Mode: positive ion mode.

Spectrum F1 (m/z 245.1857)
strong (>30%): 113.034 [C4H5N2O2+] 205.068 209.165 [C12H21N2O+ (2 H2O lost)]
medium (5-30%): 70.065 [C4H8N+] 102.091 [C5H12NO+] 106.086 [C4H12NO2+] 112.050 113.054 114.091 [C6H12NO+] 132.102 [C6H14NO2+] 146.117 [C7H16NO2+ (C5H9NO lost)] 149.096 [C10H13O+ (C2H12N2O2 lost)] 151.072 166.122 [C10H16NO+ (C2H9NO2 lost)] 192.138 [C12H18NO+ (2 H2O + NH3 lost)] 223.066 227.175 [C12H23N2O2+ (H2O lost)] 245.186 [precursor]
-> Composition C12H25N2O3+; not identified further. A better scan would help confirm this. (p = 0.90). tR 0.2 min.

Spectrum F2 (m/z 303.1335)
strong (>30%): 113.059 [C6H9O2+] 123.055 [C6H7N2O+] 125.060 [C7H9O2+]
medium (5-30%): 57.034 [C3H5O+] 102.091 [C5H12NO+] 123.116 [C9H15+] 139.075 [C8H11O2+] 163.075 [C10H11O2+] 181.086 [C10H13O3+] 202.107 239.995 261.074
weak (<5%): 69.033 [C4H5O+] 93.070 [C7H9+] 285.075
-> Ion formula probably C16H19N2O4+. A better scan would help confirm this. (p = 0.78). tR 0.6 min.

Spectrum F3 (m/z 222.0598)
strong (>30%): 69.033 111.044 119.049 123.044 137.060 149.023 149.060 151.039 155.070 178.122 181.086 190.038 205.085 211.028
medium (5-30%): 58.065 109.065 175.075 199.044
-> Low-mass fragments fit 155.070 C8H11O3+, 137.060 C8H9O2+, 123.044 C7H7O2+, 111.044 C6H7O2+, 109.065 C7H9O+, 69.033 C4H5O+, 58.065 C3H8N+. No formula scored well. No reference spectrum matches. tR 0.7 min.

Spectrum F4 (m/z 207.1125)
strong (>30%): 136.076 [C8H10NO+ (C3H5NO lost)] 148.075 [C9H10NO+ (C2H5NO lost)]
medium (5-30%): 84.960 120.081 [C8H10N+ (C3H5NO2 lost)] 124.073 130.065 [C9H8N+ (C2H7NO2 lost)] 133.065 [C9H9O+ (C2H6N2O lost)] 135.044 [C8H7O2+ (C3H8N2 lost)] 143.997 149.079 151.039 161.096 165.091 [C10H13O2+ (CH2N2 lost)] 178.086 [C10H12NO2+ (CH3N lost)] 190.086 [C11H12NO2+ (NH3 lost)] 207.113 [precursor]
weak (<5%): 93.070 [C7H9+] 123.044 [C7H7O2+ (C4H8N2 lost)]
-> Ion C11H15N2O2+, likely [M+H]+ of C11H14N2O2; structure open. (p = 0.82). tR 0.7 min.

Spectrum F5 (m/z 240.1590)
strong (>30%): 198.112 [C10H16NO3+ (C3H6 lost)] 199.096 199.116 208.133 [C12H18NO2+ (CH4O lost)] 240.159 [precursor]
medium (5-30%): 70.065 [C4H8N+] 89.060 95.085 [C7H11+] 96.081 [C6H10N+] 121.101 [C9H13+] 122.096 [C8H12N+] 133.086 136.112 [C9H14N+] 138.128 [C9H16N+] 153.091 [C9H13O2+ (C4H9NO lost)] 163.075 [C10H11O2+ (C3H11NO lost)] 164.107 [C10H14NO+ (C3H8O2 lost)] 181.086 [C10H13O3+ (C3H9N lost)]
-> Ion C13H22NO3+, likely [M+H]+ of C13H21NO3; structure open. (p = 0.72). tR 0.8 min.

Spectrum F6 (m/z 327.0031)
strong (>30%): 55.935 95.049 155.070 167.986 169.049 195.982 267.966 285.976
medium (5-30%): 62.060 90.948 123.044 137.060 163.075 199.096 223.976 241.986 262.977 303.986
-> Likely inorganic or metal-containing ion. (p = 0.80). tR 0.8 min.

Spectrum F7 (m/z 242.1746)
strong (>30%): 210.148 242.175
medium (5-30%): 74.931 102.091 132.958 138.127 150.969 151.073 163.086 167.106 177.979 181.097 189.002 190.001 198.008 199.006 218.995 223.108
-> Ion C13H24NO3+, likely [M+H]+ of C13H23NO3; structure open. tR 1.2 min.

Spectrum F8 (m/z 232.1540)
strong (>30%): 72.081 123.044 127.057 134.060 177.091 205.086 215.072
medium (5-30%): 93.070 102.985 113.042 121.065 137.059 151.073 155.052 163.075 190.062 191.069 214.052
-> Ion formula probably C11H22NO4+. tR 1.2 min.

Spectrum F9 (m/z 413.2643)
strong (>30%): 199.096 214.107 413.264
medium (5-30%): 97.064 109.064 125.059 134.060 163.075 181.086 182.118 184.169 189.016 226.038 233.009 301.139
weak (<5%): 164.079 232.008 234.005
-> Composition C24H38NaO4+; not identified further. A better scan would help confirm this. tR 1.3 min.

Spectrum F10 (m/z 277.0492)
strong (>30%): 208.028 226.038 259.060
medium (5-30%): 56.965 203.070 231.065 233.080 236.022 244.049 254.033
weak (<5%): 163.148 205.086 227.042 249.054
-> Likely metal adduct ion. (p = 0.66). tR 1.4 min.

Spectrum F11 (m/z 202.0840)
strong (>30%): 56.965 102.091 128.030 137.036 163.075 [C10H11O2+ (H2NNa lost)] 165.080 184.042
medium (5-30%): 62.060 [C2H8NO+] 79.054 [C6H7+] 93.070 [C7H9+] 102.055 [C4H8NO2+] 113.059 [C6H9O2+ (C4H4NNa lost)] 123.037 137.096 [C9H13O+ (CNNaO lost)] 138.037 165.091 [C10H13O2+ (NNa lost)] 166.032 202.084 [precursor]
-> Ion formula probably C10H13NNaO2+. Another ion of the same compound would help confirm this. (p = 0.84). tR 1.4 min.

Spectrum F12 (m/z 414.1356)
strong (>30%): 414.136 [precursor]
medium (5-30%): 58.065 [C3H8N+] 121.028 [C7H5O2+] 166.047 [C6H9NNaO3+] 214.108 [C10H16NO4+] 271.078 [C10H16NaO7+] 301.141
weak (<5%): 74.985 [C3NaO+] 95.018 96.014 97.065 [C6H9O+] 108.890 119.085 [C9H11+] 212.163 241.079 243.977 302.145 354.115 [C14H21NNaO8+ (C2H4O2 lost)]
-> Ion C16H25NNaO10+, likely [M+Na]+ of C16H25NO10; structure open. A better scan would help confirm this. (p = 0.82). tR 2.1 min.

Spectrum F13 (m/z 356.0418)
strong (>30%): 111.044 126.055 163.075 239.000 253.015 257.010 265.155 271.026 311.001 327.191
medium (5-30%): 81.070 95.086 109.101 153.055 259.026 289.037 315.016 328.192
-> Low-mass fragments fit 153.055 C8H9O3+, 126.055 C6H8NO2+, 111.044 C6H7O2+, 109.101 C8H13+, 95.086 C7H11+, 81.070 C6H9+. No formula scored well. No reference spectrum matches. tR 2.4 min.

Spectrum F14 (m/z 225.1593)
strong (>30%): 163.123 [C10H15N2+ (C2H6O2 lost)] 207.149 [C12H19N2O+ (H2O lost)] 225.159 [precursor]
medium (5-30%): 112.076 [C6H10NO+] 113.060 [C6H9O2+] 119.049 [C8H7O+] 139.123 [C8H15N2+ (C4H6O2 lost)] 163.072 165.090 [C10H13O2+ (C2H8N2 lost)] 184.096 193.049 207.063 208.060 208.133 [C12H18NO2+ (NH3 lost)] 211.060
weak (<5%): 70.065 [C4H8N+] 179.070 181.133 [C10H17N2O+ (C2H4O lost)]
-> Ion formula probably C12H21N2O2+. (p = 0.78). tR 2.4 min.

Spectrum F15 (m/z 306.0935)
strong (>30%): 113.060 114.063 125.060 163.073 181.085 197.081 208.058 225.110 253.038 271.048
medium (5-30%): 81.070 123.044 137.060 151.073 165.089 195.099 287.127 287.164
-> Low-mass fragments fit 125.060 C7H9O2+, 123.044 C7H7O2+, 113.060 C6H9O2+, 81.070 C6H9+. No formula scored well. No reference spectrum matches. tR 2.6 min.

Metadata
Species: Alternaria
Instrument: Q Exactive
Method: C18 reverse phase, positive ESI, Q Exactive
Time: 3 weeks
Material: fungal culture extract
Extract: ethyl acetate
Dataset: Chemical and Genetic Fungal Diversity
Accession: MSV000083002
